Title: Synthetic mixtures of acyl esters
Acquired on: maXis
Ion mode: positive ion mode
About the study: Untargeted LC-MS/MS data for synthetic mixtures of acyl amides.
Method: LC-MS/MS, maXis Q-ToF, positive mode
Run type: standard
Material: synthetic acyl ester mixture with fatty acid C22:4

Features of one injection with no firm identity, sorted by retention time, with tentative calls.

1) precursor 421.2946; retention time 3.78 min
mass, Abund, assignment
145.1008, 25, 
147.1157, 26, 
149.0964, 11, C10H13O+
151.1112, 6, C10H15O+
157.0991, 13, 
159.0766, 7, 
161.1342, 7, 
163.1112, 7, C11H15O+
169.0996, 7, 
171.1167, 23, C13H15+
173.1310, 33, 
174.1360, 13, 
175.1112, 13, C12H15O+
189.1245, 7, 
191.1048, 7, 
191.1422, 100, C13H19O+
192.1463, 16, 
199.1119, 8, C14H15O+
199.1459, 8, 
205.1205, 7, 
205.1583, 7, C14H21O+
215.1434, 9, C15H19O+
217.1194, 6, 
219.0942, 6, 
233.1535, 7, C15H21O2+
309.2198, 6, C22H29O+
327.2270, 6, 
387.2241, 8, 
Identity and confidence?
Ion formula probably C25H41O5+. Estimated probability 0.78.

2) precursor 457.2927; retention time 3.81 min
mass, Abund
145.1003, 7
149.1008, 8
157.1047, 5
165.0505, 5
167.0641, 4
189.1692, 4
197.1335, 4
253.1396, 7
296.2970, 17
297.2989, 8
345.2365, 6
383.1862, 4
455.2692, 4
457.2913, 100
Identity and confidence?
Ion formula probably C26H42NaO5+. This scan alone may not settle the call.

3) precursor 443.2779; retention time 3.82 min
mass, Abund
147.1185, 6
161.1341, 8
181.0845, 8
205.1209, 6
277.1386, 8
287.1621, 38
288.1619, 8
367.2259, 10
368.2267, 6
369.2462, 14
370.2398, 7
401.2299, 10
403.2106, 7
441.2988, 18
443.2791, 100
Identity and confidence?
Ion formula probably C25H40NaO5+. Another ion of the same compound would help confirm this.

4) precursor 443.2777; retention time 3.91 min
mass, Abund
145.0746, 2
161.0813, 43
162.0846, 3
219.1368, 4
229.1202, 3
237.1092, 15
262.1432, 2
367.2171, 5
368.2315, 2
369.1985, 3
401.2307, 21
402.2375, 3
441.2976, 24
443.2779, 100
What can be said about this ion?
Precursor loses C3H6 to 401.2307. By mass alone: 161.0813 C8H9N4+. No formula scored well. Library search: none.

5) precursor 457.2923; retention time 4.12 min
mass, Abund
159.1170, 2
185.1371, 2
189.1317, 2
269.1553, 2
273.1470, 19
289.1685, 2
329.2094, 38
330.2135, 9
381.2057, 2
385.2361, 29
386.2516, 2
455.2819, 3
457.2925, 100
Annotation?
Ion formula probably C26H42NaO5+. This scan alone may not settle the call.

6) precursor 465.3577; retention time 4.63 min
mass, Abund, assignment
145.1001, 6, 
147.0815, 7, 
147.1170, 37, 
149.0949, 47, C10H13O+
149.1324, 7, C11H17+
151.1114, 77, C10H15O+
152.1139, 9, 
153.1270, 7, C10H17O+
157.1020, 33, 
159.0818, 5, 
165.1265, 7, C11H17O+
175.1111, 100, C12H15O+
176.1140, 18, 
193.1216, 67, C12H17O2+
194.1240, 10, 
219.2129, 6, 
237.2203, 10, C16H29O+
289.2490, 5, 
307.2643, 9, 
349.2779, 6, 
369.3153, 5, C26H41O+
387.3242, 10, C26H43O2+
389.3062, 9, 
405.3374, 11, 
411.3271, 10, 
429.3371, 23, 
430.3418, 12, 
447.3443, 12, 
What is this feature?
Likely formula C28H48O5 ([M+H]+, ion C28H49O5+). Estimated probability 0.81.

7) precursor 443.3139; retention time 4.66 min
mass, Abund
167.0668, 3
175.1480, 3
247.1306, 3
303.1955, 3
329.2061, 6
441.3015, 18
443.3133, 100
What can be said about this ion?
Ion formula probably C26H44NaO4+. This scan alone may not settle the call.

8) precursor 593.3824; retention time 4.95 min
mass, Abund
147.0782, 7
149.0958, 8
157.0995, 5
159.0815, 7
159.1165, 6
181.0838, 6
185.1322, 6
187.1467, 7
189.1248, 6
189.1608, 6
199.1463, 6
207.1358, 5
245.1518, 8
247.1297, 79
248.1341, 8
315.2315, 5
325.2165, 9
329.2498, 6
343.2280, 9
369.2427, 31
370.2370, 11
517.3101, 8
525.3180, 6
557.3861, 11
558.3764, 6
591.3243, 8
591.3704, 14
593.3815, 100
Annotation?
By mass alone: 159.1165 C12H15+, 149.0958 C10H13O+. No formula scored well. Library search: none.

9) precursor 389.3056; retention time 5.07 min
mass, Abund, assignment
145.1006, 31, 
146.1053, 10, 
147.0803, 10, C10H11O+
147.1164, 20, 
149.0960, 29, C10H13O+
151.1111, 100, C10H15O+
153.1269, 31, C10H17O+
157.1001, 20, C12H13+
159.1172, 20, C12H15+
161.1344, 9, 
169.1002, 15, C13H13+
171.1171, 55, C13H15+
172.1200, 11, 
173.1320, 9, C13H17+
177.1258, 10, 
179.1430, 16, C12H19O+
181.1004, 12, C14H13+
185.1331, 12, 
187.1478, 16, C14H19+
189.1279, 10, C13H17O+
195.1144, 11, 
197.1315, 22, C15H17+
213.1634, 23, C16H21+
215.1433, 20, C15H19O+
217.1588, 23, C15H21O+
231.1749, 51, 
233.1556, 13, 
329.2446, 9, 
What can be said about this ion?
Ion formula probably C25H41O3+. This scan alone may not settle the call. Estimated probability 0.77.

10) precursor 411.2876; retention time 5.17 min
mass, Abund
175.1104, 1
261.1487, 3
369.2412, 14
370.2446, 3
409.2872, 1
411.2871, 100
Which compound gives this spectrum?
Ion formula probably C25H40NaO3+. Another ion of the same compound would help confirm this.

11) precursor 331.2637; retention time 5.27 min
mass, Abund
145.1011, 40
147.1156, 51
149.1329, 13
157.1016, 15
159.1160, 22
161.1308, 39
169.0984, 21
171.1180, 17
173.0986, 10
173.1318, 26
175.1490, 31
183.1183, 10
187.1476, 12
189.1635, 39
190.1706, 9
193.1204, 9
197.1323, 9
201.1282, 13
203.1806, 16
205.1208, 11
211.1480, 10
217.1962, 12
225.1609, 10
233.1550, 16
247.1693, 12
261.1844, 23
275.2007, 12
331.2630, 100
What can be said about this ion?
Ion formula probably C22H35O2+. May be an in-source fragment.

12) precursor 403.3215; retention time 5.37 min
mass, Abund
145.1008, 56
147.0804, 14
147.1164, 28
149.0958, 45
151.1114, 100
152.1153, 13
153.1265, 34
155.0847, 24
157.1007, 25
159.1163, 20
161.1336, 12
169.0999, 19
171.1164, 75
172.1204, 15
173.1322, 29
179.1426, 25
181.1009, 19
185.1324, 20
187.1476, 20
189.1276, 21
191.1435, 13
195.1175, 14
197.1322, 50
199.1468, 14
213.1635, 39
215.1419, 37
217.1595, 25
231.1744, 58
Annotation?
By mass alone: 173.1322 C13H17+, 171.1164 C13H15+, 159.1163 C12H15+, 157.1007 C12H13+, 151.1114 C10H15O+, 149.0958 C10H13O+. Tentative formulas, best first: C26H43O3+ (score 0.40, explains 74%). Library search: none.

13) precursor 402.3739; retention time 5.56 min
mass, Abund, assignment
145.1017, 43, 
147.1158, 74, 
149.0945, 19, 
149.1321, 50, C11H17+
156.1378, 99, C9H18NO+
157.1008, 24, C12H13+
159.1160, 33, C12H15+
161.1323, 45, C12H17+
163.1481, 25, C12H19+
170.1538, 100, C10H20NO+
171.1163, 32, C13H15+
173.1328, 20, C13H17+
175.1484, 28, C13H19+
177.1651, 21, 
184.1691, 81, C11H22NO+
185.1330, 25, C14H17+
191.1796, 25, C14H23+
196.1698, 18, C12H22NO+
198.1849, 55, C12H24NO+
203.1794, 23, C15H23+
212.2016, 22, 
224.2013, 18, C14H26NO+
231.2113, 30, 
273.2592, 19, 
276.2339, 18, 
315.2686, 35, 
318.2794, 18, C21H36NO+
402.3739, 69, C27H48NO+ (precursor)
Annotation?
Tentatively N-pentyldocosa-7,10,13,16-tetraenamide, CCCCCC=CCC=CCC=CCC=CCCCCCC(=O)NCCCCC or a related isomer (C27H47NO, [M+H]+). Estimated probability 0.59.
Candidates for C27H47NO [M+H]+, with the chance of each: N-pentyldocosa-7,10,13,16-tetraenamide, CCCCCC=CCC=CCC=CCC=CCCCCCC(=O)NCCCCC, p=0.59 | not listed, p=0.41

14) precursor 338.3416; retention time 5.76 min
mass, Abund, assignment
149.1313, 93, C11H17+
150.1367, 14, 
153.1260, 37, 
156.1377, 19, C9H18NO+
163.1464, 54, 
167.1414, 17, 
170.1538, 19, C10H20NO+
177.1630, 30, C13H21+
181.1575, 14, C12H21O+
184.1701, 13, C11H22NO+
191.1803, 15, 
198.1878, 15, 
205.1944, 13, 
212.2015, 10, 
219.2118, 14, 
226.2162, 12, C14H28NO+
233.2281, 15, 
237.2195, 11, 
240.2313, 14, C15H30NO+
247.2408, 11, 
254.2474, 14, C16H32NO+
296.3317, 30, 
303.3041, 76, C22H39+
304.3077, 18, 
320.3294, 10, 
321.3154, 42, C22H41O+
322.3233, 16, 
338.3412, 100, C22H44NO+ (precursor)
Best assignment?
A weak lead: FA 22:1 amide, C22H43NO, [M+H]+. This scan alone may not settle the call. Estimated probability 0.53.

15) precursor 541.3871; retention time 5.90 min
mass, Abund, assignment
193.1227, 4, C12H17O2+
273.1465, 27, C15H22NaO3+
274.1489, 4, 
287.1613, 52, C16H24NaO3+
288.1667, 10, 
311.2946, 2, 
329.2090, 2, 
369.2442, 3, 
387.2517, 3, C24H35O4+
539.3700, 8, 
541.3873, 100, C32H54NaO5+ (precursor)
What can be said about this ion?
Likely formula C32H54O5 ([M+Na]+, ion C32H54NaO5+). Another ion of the same compound would help confirm this. Estimated probability 0.79.

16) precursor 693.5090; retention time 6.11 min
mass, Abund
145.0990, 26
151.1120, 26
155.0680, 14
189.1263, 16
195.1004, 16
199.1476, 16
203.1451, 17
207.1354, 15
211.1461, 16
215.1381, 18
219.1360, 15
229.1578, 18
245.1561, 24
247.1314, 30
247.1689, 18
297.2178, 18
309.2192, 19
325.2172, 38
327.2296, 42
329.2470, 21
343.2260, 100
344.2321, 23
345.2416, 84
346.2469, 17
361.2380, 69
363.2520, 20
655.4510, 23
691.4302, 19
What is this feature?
Ion formula probably C44H69O6+.

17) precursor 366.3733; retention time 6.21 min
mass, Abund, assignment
284.2950, 100, C18H38NO+
285.2968, 24, 
366.3741, 21, C24H48NO+ (precursor)
Identity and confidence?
Tentatively N-cyclohexyloctadecanamide, CCCCCCCCCCCCCCCCCC(=O)NC1CCCCC1 or a related isomer (C24H47NO, [M+H]+). Estimated probability 0.66.
Candidates for C24H47NO [M+H]+, with the chance of each: N-cyclohexyloctadecanamide, CCCCCCCCCCCCCCCCCC(=O)NC1CCCCC1, p=0.66 | not listed, p=0.34

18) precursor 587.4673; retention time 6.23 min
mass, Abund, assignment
145.1010, 64, 
147.1169, 40, 
149.1319, 23, C11H17+
157.0988, 38, 
159.1168, 54, C12H15+
161.1322, 35, C12H17+
171.1166, 40, C13H15+
173.1320, 37, C13H17+
175.1475, 38, C13H19+
183.1152, 26, 
185.1317, 41, C14H17+
187.1482, 33, C14H19+
189.1636, 100, C14H21+
191.1428, 26, C13H19O+
201.1622, 42, 
203.1794, 42, C15H23+
213.1640, 30, C16H21+
215.1802, 27, 
217.1952, 27, C16H25+
227.1798, 29, C17H23+
231.1744, 63, C16H23O+
283.2414, 30, C21H31+
295.2417, 22, C22H31+
311.2372, 51, C22H31O+
313.2523, 50, C22H33O+
329.2478, 59, C22H33O2+
569.4520, 29, 
585.4877, 68, 
Best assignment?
Ion formula probably C37H63O5+.

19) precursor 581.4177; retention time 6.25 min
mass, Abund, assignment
145.1025, 6, 
149.0970, 5, 
149.1327, 4, C11H17+
159.1184, 4, 
171.1171, 4, C13H15+
175.1507, 4, 
177.0856, 7, 
187.1491, 6, 
189.1278, 4, C13H17O+
197.1343, 4, 
209.1310, 6, 
213.1619, 5, 
215.1790, 5, C16H23+
219.0980, 4, C11H16NaO3+
221.1152, 4, C11H18NaO3+
249.1504, 4, 
269.2303, 4, 
295.2398, 4, 
311.2416, 7, 
313.2493, 8, C20H34NaO+
329.2499, 5, 
331.2643, 6, 
369.2405, 90, C24H33O3+
370.2407, 15, 
371.2451, 6, 
567.4781, 5, 
579.4214, 12, 
581.4183, 100, C35H58NaO5+ (precursor)
Which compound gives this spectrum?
Ion formula probably C35H58NaO5+. Another ion of the same compound would help confirm this. Estimated probability 0.77.
